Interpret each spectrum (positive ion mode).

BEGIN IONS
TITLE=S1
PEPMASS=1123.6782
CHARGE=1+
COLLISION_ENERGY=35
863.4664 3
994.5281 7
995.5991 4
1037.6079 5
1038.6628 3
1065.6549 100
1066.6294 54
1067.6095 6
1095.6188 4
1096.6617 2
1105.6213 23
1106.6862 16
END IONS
Ion formula probably C60H92N8NaO11+. A better scan would help confirm this. Elutes at 2850 s.

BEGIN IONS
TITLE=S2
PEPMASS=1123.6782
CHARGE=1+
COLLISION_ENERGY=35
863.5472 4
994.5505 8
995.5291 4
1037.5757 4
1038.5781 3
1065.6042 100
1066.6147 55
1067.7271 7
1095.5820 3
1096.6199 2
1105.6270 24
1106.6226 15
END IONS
[M+Na]+ of C60H92N8O11; a weak lead is Aureobasidin A, CCC(C)C1NC(=O)C2CCCN2C(=O)C(Cc2ccccc2)N(C)C(=O)C(Cc2ccccc2)NC(=O)C(C(C)C)N(C)C(=O)C(C(C)CC)OC(=O)C(C(C)(C)O)N(C)C(=O)C(CC(C)C)NC(=O)C(C(C)C)N(C)C1=O or something close to it. A better scan would help confirm this. Elutes at 2868 s.
Fragment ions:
- m/z 994.5505 C54H77N5NaO11+
- m/z 995.5291 C51H72N8NaO11+
- m/z 1037.5757 C54H78N8NaO11+ loss of C6H14
- m/z 1065.6042 C56H82N8NaO11+ loss of C4H10
- m/z 1066.6147 C57H85N7NaO11+ loss of C3H7N
Possible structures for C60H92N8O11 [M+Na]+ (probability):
- Aureobasidin A, CCC(C)C1NC(=O)C2CCCN2C(=O)C(Cc2ccccc2)N(C)C(=O)C(Cc2ccccc2)NC(=O)C(C(C)C)N(C)C(=O)C(C(C)CC)OC(=O)C(C(C)(C)O)N(C)C(=O)C(CC(C)C)NC(=O)C(C(C)C)N(C)C1=O 0.14
- not listed 0.86

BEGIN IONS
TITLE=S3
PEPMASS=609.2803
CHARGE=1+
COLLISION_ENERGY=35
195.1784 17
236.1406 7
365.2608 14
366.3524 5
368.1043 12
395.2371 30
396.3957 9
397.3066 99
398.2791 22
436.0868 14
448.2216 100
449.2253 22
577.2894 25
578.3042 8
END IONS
Ion formula probably C33H41N2O9+. A better scan would help confirm this. Elutes at 2870 s.

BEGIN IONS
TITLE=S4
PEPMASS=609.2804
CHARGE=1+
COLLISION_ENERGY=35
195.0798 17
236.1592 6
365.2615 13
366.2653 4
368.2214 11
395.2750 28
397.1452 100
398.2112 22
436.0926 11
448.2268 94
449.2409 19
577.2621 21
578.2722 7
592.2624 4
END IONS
Ion formula probably C33H41N2O9+. A better scan would help confirm this. Elutes at 2861 s.
Fragment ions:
- m/z 195.0798 C14H11O+
- m/z 368.2214 C23H30NO3+
- m/z 395.2750 C30H35+
- m/z 398.2112 C27H28NO2+
- m/z 448.2268 C31H30NO2+

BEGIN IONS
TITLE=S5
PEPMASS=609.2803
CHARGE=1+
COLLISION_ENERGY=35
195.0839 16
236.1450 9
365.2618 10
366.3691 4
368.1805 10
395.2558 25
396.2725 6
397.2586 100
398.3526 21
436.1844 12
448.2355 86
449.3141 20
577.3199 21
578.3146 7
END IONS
Ion formula probably C33H41N2O9+. A better scan would help confirm this. Elutes at 2865 s.

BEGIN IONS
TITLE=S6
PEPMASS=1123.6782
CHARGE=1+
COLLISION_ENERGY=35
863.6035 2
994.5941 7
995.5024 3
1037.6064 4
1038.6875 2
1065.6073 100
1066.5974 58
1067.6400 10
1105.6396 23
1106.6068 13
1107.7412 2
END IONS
[M+Na]+ of C60H92N8O11; a weak lead is Aureobasidin A, CCC(C)C1NC(=O)C2CCCN2C(=O)C(Cc2ccccc2)N(C)C(=O)C(Cc2ccccc2)NC(=O)C(C(C)C)N(C)C(=O)C(C(C)CC)OC(=O)C(C(C)(C)O)N(C)C(=O)C(CC(C)C)NC(=O)C(C(C)C)N(C)C1=O or something close to it. A better scan would help confirm this. Elutes at 2856 s.
Fragment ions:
- m/z 1065.6073 C56H82N8NaO11+ loss of C4H10
Possible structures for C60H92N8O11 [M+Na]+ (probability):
- Aureobasidin A, CCC(C)C1NC(=O)C2CCCN2C(=O)C(Cc2ccccc2)N(C)C(=O)C(Cc2ccccc2)NC(=O)C(C(C)C)N(C)C(=O)C(C(C)CC)OC(=O)C(C(C)(C)O)N(C)C(=O)C(CC(C)C)NC(=O)C(C(C)C)N(C)C1=O 0.14
- not listed 0.86

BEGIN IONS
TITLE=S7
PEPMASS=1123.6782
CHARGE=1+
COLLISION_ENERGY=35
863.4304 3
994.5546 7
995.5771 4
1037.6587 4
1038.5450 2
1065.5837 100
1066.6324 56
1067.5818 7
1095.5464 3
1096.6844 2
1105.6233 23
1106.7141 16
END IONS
Ion formula probably C60H92N8NaO11+. A better scan would help confirm this. Some main peaks are unassigned, so the spectrum may be mixed. Elutes at 2857 s.

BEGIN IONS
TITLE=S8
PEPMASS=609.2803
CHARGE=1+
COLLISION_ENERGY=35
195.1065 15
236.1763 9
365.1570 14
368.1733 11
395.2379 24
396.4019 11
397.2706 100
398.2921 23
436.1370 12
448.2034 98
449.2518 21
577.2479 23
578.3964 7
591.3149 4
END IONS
Ion formula probably C33H41N2O9+. A better scan would help confirm this. Elutes at 2864 s.
Fragment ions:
- m/z 436.1370 C24H22NO7+

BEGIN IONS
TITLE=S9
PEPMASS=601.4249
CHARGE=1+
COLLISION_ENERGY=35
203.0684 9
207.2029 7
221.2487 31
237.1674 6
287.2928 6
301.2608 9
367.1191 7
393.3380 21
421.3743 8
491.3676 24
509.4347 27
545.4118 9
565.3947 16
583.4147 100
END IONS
Ion formula probably C40H57O4+. Elutes at 2867 s.
Fragment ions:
- m/z 203.0684 C12H11O3+
- m/z 287.2928 C18H39O2+
- m/z 393.3380 C25H45O3+
- m/z 491.3676 C37H47+
- m/z 583.4147 C40H55O3+ loss of H2O

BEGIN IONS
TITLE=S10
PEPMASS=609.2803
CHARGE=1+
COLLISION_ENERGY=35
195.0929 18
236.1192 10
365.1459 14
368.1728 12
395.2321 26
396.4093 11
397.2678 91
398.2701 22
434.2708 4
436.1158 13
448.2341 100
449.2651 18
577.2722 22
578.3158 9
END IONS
[M+H]+ of C33H40N2O9; best candidate, uncertain: Reserpine, COC(=O)C1C2CC3c4[nH]c5cc(OC)ccc5c4CCN3CC2CC(OC(=O)c2cc(OC)c(OC)c(OC)c2)C1OC. A better scan would help confirm this. Elutes at 2850 s.
Fragment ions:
- m/z 195.0929 C13H11N2+
- m/z 395.2321 C24H31N2O3+
- m/z 434.2708 C28H36NO3+
- m/z 448.2341 C24H34NO7+
Possible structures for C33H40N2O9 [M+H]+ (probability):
- Reserpine, COC(=O)C1C2CC3c4[nH]c5cc(OC)ccc5c4CCN3CC2CC(OC(=O)c2cc(OC)c(OC)c(OC)c2)C1OC 0.50
- Methoserpidine, COC(=O)C1C2CC3c4[nH]c5ccc(OC)cc5c4CCN3CC2CC(OC(=O)c2cc(OC)c(OC)c(OC)c2)C1OC 0.21
- not listed 0.29

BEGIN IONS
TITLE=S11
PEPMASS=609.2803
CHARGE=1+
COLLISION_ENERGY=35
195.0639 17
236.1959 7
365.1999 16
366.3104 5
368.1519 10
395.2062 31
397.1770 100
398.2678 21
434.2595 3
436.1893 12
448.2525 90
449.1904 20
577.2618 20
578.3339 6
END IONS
[M+H]+ of C33H40N2O9; best candidate, uncertain: Reserpine, COC(=O)C1C2CC3c4[nH]c5cc(OC)ccc5c4CCN3CC2CC(OC(=O)c2cc(OC)c(OC)c(OC)c2)C1OC. Elutes at 2862 s.
Fragment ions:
- m/z 195.0639 C10H11O4+
- m/z 365.1999 C26H25N2+
- m/z 398.2678 C25H36NO3+
- m/z 449.1904 C22H29N2O8+
Possible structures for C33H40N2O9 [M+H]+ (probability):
- Reserpine, COC(=O)C1C2CC3c4[nH]c5cc(OC)ccc5c4CCN3CC2CC(OC(=O)c2cc(OC)c(OC)c(OC)c2)C1OC 0.56
- not listed 0.44

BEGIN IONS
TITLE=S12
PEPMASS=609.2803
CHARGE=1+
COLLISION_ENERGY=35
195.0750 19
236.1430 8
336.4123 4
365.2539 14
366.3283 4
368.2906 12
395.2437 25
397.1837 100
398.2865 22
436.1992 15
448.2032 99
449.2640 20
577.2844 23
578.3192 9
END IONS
[M+H]+ of C33H40N2O9; best candidate, uncertain: Reserpine, COC(=O)C1C2CC3c4[nH]c5cc(OC)ccc5c4CCN3CC2CC(OC(=O)c2cc(OC)c(OC)c(OC)c2)C1OC. A better scan would help confirm this. Elutes at 2869 s.
Fragment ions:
- m/z 195.0750 C9H11N2O3+
- m/z 236.1430 C17H18N+
- m/z 395.2437 C22H35O6+
- m/z 398.2865 C29H36N+
Possible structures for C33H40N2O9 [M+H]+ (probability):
- Reserpine, COC(=O)C1C2CC3c4[nH]c5cc(OC)ccc5c4CCN3CC2CC(OC(=O)c2cc(OC)c(OC)c(OC)c2)C1OC 0.50
- Methoserpidine, COC(=O)C1C2CC3c4[nH]c5ccc(OC)cc5c4CCN3CC2CC(OC(=O)c2cc(OC)c(OC)c(OC)c2)C1OC 0.16
- COC(=O)C1C2CC3c4[nH]c5cc(CO)ccc5c4CCN3CC2CC(OC(=O)c2cc(OC)c(OC)c(OC)c2)C1OC 0.03
- not listed 0.31

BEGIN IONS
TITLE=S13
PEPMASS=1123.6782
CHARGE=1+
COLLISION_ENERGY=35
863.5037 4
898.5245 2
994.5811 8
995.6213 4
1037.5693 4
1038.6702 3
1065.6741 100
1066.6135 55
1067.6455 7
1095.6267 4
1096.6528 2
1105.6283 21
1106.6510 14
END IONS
[M+Na]+ of C60H92N8O11; a weak lead is Aureobasidin A, CCC(C)C1NC(=O)C2CCCN2C(=O)C(Cc2ccccc2)N(C)C(=O)C(Cc2ccccc2)NC(=O)C(C(C)C)N(C)C(=O)C(C(C)CC)OC(=O)C(C(C)(C)O)N(C)C(=O)C(CC(C)C)NC(=O)C(C(C)C)N(C)C1=O or something close to it. A better scan would help confirm this. Elutes at 2865 s.
Fragment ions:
- m/z 1037.5693 C54H78N8NaO11+ loss of C6H14
- m/z 1066.6135 C57H85N7NaO11+ loss of C3H7N
- m/z 1106.6510 C60H89N7NaO11+ loss of NH3
Possible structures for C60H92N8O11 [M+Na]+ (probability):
- Aureobasidin A, CCC(C)C1NC(=O)C2CCCN2C(=O)C(Cc2ccccc2)N(C)C(=O)C(Cc2ccccc2)NC(=O)C(C(C)C)N(C)C(=O)C(C(C)CC)OC(=O)C(C(C)(C)O)N(C)C(=O)C(CC(C)C)NC(=O)C(C(C)C)N(C)C1=O 0.14
- not listed 0.86

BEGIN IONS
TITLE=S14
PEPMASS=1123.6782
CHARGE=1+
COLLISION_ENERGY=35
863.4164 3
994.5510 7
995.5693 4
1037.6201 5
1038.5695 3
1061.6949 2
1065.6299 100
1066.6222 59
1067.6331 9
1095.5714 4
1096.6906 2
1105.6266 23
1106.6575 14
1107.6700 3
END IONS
[M+Na]+ of C60H92N8O11; a weak lead is Aureobasidin A, CCC(C)C1NC(=O)C2CCCN2C(=O)C(Cc2ccccc2)N(C)C(=O)C(Cc2ccccc2)NC(=O)C(C(C)C)N(C)C(=O)C(C(C)CC)OC(=O)C(C(C)(C)O)N(C)C(=O)C(CC(C)C)NC(=O)C(C(C)C)N(C)C1=O or something close to it. Elutes at 2851 s.
Fragment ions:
- m/z 994.5510 C54H77N5NaO11+
- m/z 1066.6222 C57H85N7NaO11+ loss of C3H7N
- m/z 1106.6575 C60H89N7NaO11+ loss of NH3
Possible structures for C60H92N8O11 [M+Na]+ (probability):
- Aureobasidin A, CCC(C)C1NC(=O)C2CCCN2C(=O)C(Cc2ccccc2)N(C)C(=O)C(Cc2ccccc2)NC(=O)C(C(C)C)N(C)C(=O)C(C(C)CC)OC(=O)C(C(C)(C)O)N(C)C(=O)C(CC(C)C)NC(=O)C(C(C)C)N(C)C1=O 0.11
- not listed 0.89

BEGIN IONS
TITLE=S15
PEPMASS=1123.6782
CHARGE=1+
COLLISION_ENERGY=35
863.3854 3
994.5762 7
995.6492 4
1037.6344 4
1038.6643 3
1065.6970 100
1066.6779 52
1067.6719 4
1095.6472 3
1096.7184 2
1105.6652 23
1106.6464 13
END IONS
Ion formula probably C60H92N8NaO11+. A better scan would help confirm this. Some main peaks are unassigned, so the spectrum may be mixed. Elutes at 2860 s.

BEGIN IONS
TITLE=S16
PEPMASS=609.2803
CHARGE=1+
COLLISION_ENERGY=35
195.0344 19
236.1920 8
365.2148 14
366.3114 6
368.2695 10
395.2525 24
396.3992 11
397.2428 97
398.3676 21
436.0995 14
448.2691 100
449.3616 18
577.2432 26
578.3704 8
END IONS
Ion formula probably C33H41N2O9+. A better scan would help confirm this. Elutes at 2848 s.

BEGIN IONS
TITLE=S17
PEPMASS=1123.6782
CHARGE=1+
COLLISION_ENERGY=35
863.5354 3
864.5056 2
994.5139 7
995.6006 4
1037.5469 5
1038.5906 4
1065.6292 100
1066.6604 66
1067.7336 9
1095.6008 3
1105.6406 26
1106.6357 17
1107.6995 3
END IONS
Ion formula probably C60H92N8NaO11+. Elutes at 2872 s.
Possible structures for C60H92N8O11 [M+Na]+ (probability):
- Aureobasidin A, CCC(C)C1NC(=O)C2CCCN2C(=O)C(Cc2ccccc2)N(C)C(=O)C(Cc2ccccc2)NC(=O)C(C(C)C)N(C)C(=O)C(C(C)CC)OC(=O)C(C(C)(C)O)N(C)C(=O)C(CC(C)C)NC(=O)C(C(C)C)N(C)C1=O 0.30
- not listed 0.70

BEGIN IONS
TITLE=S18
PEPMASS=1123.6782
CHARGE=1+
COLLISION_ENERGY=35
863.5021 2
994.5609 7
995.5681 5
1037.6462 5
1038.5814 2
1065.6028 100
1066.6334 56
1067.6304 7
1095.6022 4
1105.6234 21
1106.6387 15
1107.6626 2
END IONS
[M+Na]+ of C60H92N8O11; a weak lead is Aureobasidin A, CCC(C)C1NC(=O)C2CCCN2C(=O)C(Cc2ccccc2)N(C)C(=O)C(Cc2ccccc2)NC(=O)C(C(C)C)N(C)C(=O)C(C(C)CC)OC(=O)C(C(C)(C)O)N(C)C(=O)C(CC(C)C)NC(=O)C(C(C)C)N(C)C1=O or something close to it. A better scan would help confirm this. Elutes at 2859 s.
Fragment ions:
- m/z 1065.6028 C56H82N8NaO11+ loss of C4H10
Possible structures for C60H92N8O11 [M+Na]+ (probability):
- Aureobasidin A, CCC(C)C1NC(=O)C2CCCN2C(=O)C(Cc2ccccc2)N(C)C(=O)C(Cc2ccccc2)NC(=O)C(C(C)C)N(C)C(=O)C(C(C)CC)OC(=O)C(C(C)(C)O)N(C)C(=O)C(CC(C)C)NC(=O)C(C(C)C)N(C)C1=O 0.14
- not listed 0.86

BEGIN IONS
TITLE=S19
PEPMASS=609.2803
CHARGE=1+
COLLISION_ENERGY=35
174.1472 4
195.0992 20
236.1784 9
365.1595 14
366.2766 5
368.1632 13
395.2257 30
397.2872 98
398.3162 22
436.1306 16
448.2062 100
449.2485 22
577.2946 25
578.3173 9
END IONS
[M+H]+ of C33H40N2O9; best candidate, uncertain: Reserpine, COC(=O)C1C2CC3c4[nH]c5cc(OC)ccc5c4CCN3CC2CC(OC(=O)c2cc(OC)c(OC)c(OC)c2)C1OC. A better scan would help confirm this. Elutes at 2856 s.
Fragment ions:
- m/z 195.0992 C6H15N2O5+
- m/z 365.1595 C19H25O7+
- m/z 368.1632 C25H22NO2+
Possible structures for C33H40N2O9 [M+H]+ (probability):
- Reserpine, COC(=O)C1C2CC3c4[nH]c5cc(OC)ccc5c4CCN3CC2CC(OC(=O)c2cc(OC)c(OC)c(OC)c2)C1OC 0.51
- Methoserpidine, COC(=O)C1C2CC3c4[nH]c5ccc(OC)cc5c4CCN3CC2CC(OC(=O)c2cc(OC)c(OC)c(OC)c2)C1OC 0.21
- not listed 0.28

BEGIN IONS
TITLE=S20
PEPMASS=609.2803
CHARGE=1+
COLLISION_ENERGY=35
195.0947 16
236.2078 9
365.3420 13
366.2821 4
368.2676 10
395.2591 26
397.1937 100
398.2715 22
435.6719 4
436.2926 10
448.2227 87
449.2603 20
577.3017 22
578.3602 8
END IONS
[M+H]+ of C33H40N2O9; a weak lead is Reserpine, COC(=O)C1C2CC3c4[nH]c5cc(OC)ccc5c4CCN3CC2CC(OC(=O)c2cc(OC)c(OC)c(OC)c2)C1OC or something close to it. A better scan would help confirm this. Elutes at 2851 s.
Fragment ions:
- m/z 395.2591 C26H35O3+
Possible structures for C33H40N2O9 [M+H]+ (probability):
- Reserpine, COC(=O)C1C2CC3c4[nH]c5cc(OC)ccc5c4CCN3CC2CC(OC(=O)c2cc(OC)c(OC)c(OC)c2)C1OC 0.45
- Methoserpidine, COC(=O)C1C2CC3c4[nH]c5ccc(OC)cc5c4CCN3CC2CC(OC(=O)c2cc(OC)c(OC)c(OC)c2)C1OC 0.11
- COC(=O)C1C2CC3c4[nH]c5cc(CO)ccc5c4CCN3CC2CC(OC(=O)c2cc(OC)c(OC)c(OC)c2)C1OC 0.03
- not listed 0.41

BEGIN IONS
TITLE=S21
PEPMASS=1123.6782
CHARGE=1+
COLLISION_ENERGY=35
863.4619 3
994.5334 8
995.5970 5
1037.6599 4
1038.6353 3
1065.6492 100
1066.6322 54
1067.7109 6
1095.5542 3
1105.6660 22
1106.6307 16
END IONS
Ion formula probably C60H92N8NaO11+. Elutes at 2853 s.

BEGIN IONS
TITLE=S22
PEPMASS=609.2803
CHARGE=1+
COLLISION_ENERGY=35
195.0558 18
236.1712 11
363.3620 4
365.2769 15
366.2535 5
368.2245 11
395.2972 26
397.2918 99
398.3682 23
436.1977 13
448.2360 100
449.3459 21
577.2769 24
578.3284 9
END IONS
[M+H]+ of C33H40N2O9; best candidate, uncertain: Reserpine, COC(=O)C1C2CC3c4[nH]c5cc(OC)ccc5c4CCN3CC2CC(OC(=O)c2cc(OC)c(OC)c(OC)c2)C1OC. A better scan would help confirm this. Elutes at 2867 s.
Fragment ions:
- m/z 195.0558 C12H7N2O+
- m/z 397.2918 C30H37+
- m/z 436.1977 C22H30NO8+
Possible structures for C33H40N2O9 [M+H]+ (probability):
- Reserpine, COC(=O)C1C2CC3c4[nH]c5cc(OC)ccc5c4CCN3CC2CC(OC(=O)c2cc(OC)c(OC)c(OC)c2)C1OC 0.56
- Methoserpidine, COC(=O)C1C2CC3c4[nH]c5ccc(OC)cc5c4CCN3CC2CC(OC(=O)c2cc(OC)c(OC)c(OC)c2)C1OC 0.13
- not listed 0.31

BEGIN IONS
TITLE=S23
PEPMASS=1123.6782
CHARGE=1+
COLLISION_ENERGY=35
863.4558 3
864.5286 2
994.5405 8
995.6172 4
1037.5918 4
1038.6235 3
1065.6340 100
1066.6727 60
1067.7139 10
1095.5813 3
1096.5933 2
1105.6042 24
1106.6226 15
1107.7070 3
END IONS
[M+Na]+ of C60H92N8O11; a weak lead is Aureobasidin A, CCC(C)C1NC(=O)C2CCCN2C(=O)C(Cc2ccccc2)N(C)C(=O)C(Cc2ccccc2)NC(=O)C(C(C)C)N(C)C(=O)C(C(C)CC)OC(=O)C(C(C)(C)O)N(C)C(=O)C(CC(C)C)NC(=O)C(C(C)C)N(C)C1=O or something close to it. A better scan would help confirm this. Elutes at 2867 s.
Fragment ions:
- m/z 1037.5918 C56H82N6NaO11+ loss of C4H10N2
Possible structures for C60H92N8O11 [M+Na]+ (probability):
- Aureobasidin A, CCC(C)C1NC(=O)C2CCCN2C(=O)C(Cc2ccccc2)N(C)C(=O)C(Cc2ccccc2)NC(=O)C(C(C)C)N(C)C(=O)C(C(C)CC)OC(=O)C(C(C)(C)O)N(C)C(=O)C(CC(C)C)NC(=O)C(C(C)C)N(C)C1=O 0.14
- not listed 0.86

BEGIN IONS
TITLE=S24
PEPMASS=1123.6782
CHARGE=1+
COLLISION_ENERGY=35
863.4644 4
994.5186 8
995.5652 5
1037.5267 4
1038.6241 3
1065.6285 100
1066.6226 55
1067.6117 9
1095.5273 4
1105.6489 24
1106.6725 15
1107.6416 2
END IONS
Ion formula probably C60H92N8NaO11+. Elutes at 2864 s.
Fragment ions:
- m/z 994.5186 C52H73N7NaO11+
- m/z 1066.6226 C57H85N7NaO11+ loss of C3H7N
- m/z 1067.6117 C56H84N8NaO11+ loss of C4H8
Possible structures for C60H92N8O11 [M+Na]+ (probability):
- Aureobasidin A, CCC(C)C1NC(=O)C2CCCN2C(=O)C(Cc2ccccc2)N(C)C(=O)C(Cc2ccccc2)NC(=O)C(C(C)C)N(C)C(=O)C(C(C)CC)OC(=O)C(C(C)(C)O)N(C)C(=O)C(CC(C)C)NC(=O)C(C(C)C)N(C)C1=O 0.30
- not listed 0.70

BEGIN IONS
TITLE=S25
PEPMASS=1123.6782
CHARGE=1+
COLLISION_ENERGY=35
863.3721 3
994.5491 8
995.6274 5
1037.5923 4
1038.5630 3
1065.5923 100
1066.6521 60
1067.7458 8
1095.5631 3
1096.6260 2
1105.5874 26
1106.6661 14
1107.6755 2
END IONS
[M+Na]+ of C60H92N8O11; a weak lead is Aureobasidin A, CCC(C)C1NC(=O)C2CCCN2C(=O)C(Cc2ccccc2)N(C)C(=O)C(Cc2ccccc2)NC(=O)C(C(C)C)N(C)C(=O)C(C(C)CC)OC(=O)C(C(C)(C)O)N(C)C(=O)C(CC(C)C)NC(=O)C(C(C)C)N(C)C1=O or something close to it. A better scan would help confirm this. Elutes at 2870 s.
Fragment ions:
- m/z 994.5491 C54H77N5NaO11+
- m/z 1065.5923 C56H82N8NaO11+ loss of C4H10
Possible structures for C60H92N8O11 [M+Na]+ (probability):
- Aureobasidin A, CCC(C)C1NC(=O)C2CCCN2C(=O)C(Cc2ccccc2)N(C)C(=O)C(Cc2ccccc2)NC(=O)C(C(C)C)N(C)C(=O)C(C(C)CC)OC(=O)C(C(C)(C)O)N(C)C(=O)C(CC(C)C)NC(=O)C(C(C)C)N(C)C1=O 0.14
- not listed 0.86

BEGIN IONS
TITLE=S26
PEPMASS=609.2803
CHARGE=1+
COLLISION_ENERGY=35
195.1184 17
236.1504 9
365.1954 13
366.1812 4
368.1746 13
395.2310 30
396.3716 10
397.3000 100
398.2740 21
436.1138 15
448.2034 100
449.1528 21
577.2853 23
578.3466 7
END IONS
Ion formula probably C33H41N2O9+. A better scan would help confirm this. Elutes at 2855 s.
Fragment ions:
- m/z 195.1184 C15H15+
- m/z 236.1504 C10H22NO5+
- m/z 449.1528 C21H25N2O9+

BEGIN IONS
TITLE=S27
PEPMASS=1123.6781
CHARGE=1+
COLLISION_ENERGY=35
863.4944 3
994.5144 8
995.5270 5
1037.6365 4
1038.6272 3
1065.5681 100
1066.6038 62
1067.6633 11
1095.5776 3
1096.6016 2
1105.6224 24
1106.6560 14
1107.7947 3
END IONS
Ion formula probably C60H92N8NaO11+. A better scan would help confirm this. Some main peaks are unassigned, so the spectrum may be mixed. Elutes at 2862 s.

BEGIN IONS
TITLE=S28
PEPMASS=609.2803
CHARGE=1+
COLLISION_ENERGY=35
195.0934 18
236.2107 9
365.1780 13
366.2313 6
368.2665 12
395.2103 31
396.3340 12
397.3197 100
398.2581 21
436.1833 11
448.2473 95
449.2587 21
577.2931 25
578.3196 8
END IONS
Ion formula probably C33H41N2O9+. A better scan would help confirm this. Elutes at 2858 s.
Fragment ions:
- m/z 195.0934 C13H11N2+
- m/z 448.2473 C28H34NO4+
- m/z 449.2587 C31H33N2O+

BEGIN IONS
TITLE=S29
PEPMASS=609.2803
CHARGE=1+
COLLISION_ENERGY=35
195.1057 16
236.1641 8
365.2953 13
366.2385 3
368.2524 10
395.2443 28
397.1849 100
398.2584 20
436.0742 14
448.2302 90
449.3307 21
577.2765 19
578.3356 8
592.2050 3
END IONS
[M+H]+ of C33H40N2O9; best candidate, uncertain: Reserpine, COC(=O)C1C2CC3c4[nH]c5cc(OC)ccc5c4CCN3CC2CC(OC(=O)c2cc(OC)c(OC)c(OC)c2)C1OC. A better scan would help confirm this. Elutes at 2853 s.
Fragment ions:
- m/z 236.1641 C14H22NO2+
- m/z 365.2953 C25H37N2+
- m/z 397.1849 C20H29O8+
Possible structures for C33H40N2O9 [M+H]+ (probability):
- Reserpine, COC(=O)C1C2CC3c4[nH]c5cc(OC)ccc5c4CCN3CC2CC(OC(=O)c2cc(OC)c(OC)c(OC)c2)C1OC 0.51
- Methoserpidine, COC(=O)C1C2CC3c4[nH]c5ccc(OC)cc5c4CCN3CC2CC(OC(=O)c2cc(OC)c(OC)c(OC)c2)C1OC 0.11
- COC(=O)C1C2CC3c4[nH]c5cc(CO)ccc5c4CCN3CC2CC(OC(=O)c2cc(OC)c(OC)c(OC)c2)C1OC 0.03
- not listed 0.35

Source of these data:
Species named by the depositors: Cucurbita maxima
MS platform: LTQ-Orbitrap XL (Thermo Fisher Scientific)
Sample metadata: organism: Cucurbita maxima; treatment: boiled; tissue: fruit; isolate: KDRI2022_SE67_CM0001
Title: LC-MS analysis of boiled squash
Accession: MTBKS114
